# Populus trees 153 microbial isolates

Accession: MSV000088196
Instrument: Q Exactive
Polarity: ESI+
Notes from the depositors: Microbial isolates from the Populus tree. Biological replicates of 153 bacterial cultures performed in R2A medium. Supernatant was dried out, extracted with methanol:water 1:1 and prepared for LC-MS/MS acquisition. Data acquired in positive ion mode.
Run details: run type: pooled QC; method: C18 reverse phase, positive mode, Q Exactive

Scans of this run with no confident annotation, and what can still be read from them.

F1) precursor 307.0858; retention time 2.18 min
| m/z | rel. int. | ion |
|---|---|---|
| 120.0446 | 1 | C7H6NO+ (*c1ccc(NC=O)cc1) |
| 123.0791 | 1 |  |
| 124.0871 | 12 | C6H10N3+ (*Nc1nc(C)cc(C)n1) |
| 136.0395 | 2 | C7H6NO2+ loss of C6H9N3OS |
| 148.0508 | 2 | C7H6N3O+ loss of C6H9NO2S |
| 184.0065 | 12 | C7H6NO3S+ (*S(=O)(=O)c1ccc(NC=O)cc1) |
| 186.0334 | 1 |  |
| 204.0440 | 20 | C6H10N3O3S+ loss of C7H5N |
| 205.0479 | 1 |  |
| 241.1087 | 6 | C13H13N4O+ loss of H2O2S |
| 307.0863 | 100 | C13H15N4O3S+ (precursor) |
Result: Likely Cc1cc(C)nc(NS(=O)(=O)c2ccc(NC=O)cc2)n1 (C13H14N4O3S, [M+H]+). Class: Benzene and substituted derivatives. Estimated probability 0.72.
Candidates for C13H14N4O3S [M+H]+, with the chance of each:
- Cc1cc(C)nc(NS(=O)(=O)c2ccc(NC=O)cc2)n1: 72%
- not listed: 28%

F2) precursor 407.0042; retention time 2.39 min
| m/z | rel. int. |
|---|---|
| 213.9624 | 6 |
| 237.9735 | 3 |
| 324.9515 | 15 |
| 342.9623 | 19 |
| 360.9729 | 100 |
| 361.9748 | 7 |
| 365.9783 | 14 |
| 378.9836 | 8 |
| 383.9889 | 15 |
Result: Reads as inorganic or metal-containing ion. Estimated probability 0.80.

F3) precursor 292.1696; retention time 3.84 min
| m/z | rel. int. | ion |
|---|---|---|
| 123.0807 | 2 | C8H11O+ loss of C12H11N |
| 169.0863 | 1 |  |
| 178.0780 | 2 | C14H10+• |
| 191.0859 | 1 | C15H11+ loss of C5H11NO |
| 203.0857 | 3 | C16H11+ loss of C4H11NO |
| 219.0808 | 1 | C16H11O+ loss of C4H11N |
| 219.1173 | 9 | C17H15+ loss of C3H7NO |
| 227.9386 | 14 |  |
| 229.1016 | 15 | C18H13+ loss of C2H9NO |
| 230.1051 | 2 |  |
| 245.9494 | 4 |  |
| 247.1122 | 16 | C18H15O+ loss of C2H7N |
| 248.1154 | 1 |  |
| 250.9549 | 2 |  |
| 251.1256 | 3 |  |
| 274.1594 | 11 | C20H20N+ loss of H2O |
| 275.1628 | 2 |  |
| 292.1700 | 100 | C20H22NO+ (precursor) |
Result: C20H22NO+; most likely C20H21NO as [M+H]+. No structure assigned. Estimated probability 0.84.
Candidates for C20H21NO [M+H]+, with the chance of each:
- Cotriptyline, CN(C)CC(=O)C=C1c2ccccc2CCc2ccccc21: 11%
- CN(C)CCC=C1c2ccccc2C2OC2c2ccccc21: 9%
- CN(C)CC1(O)C2c3ccccc3C3C(c4ccccc42)C31: 3%
- not listed: 77%
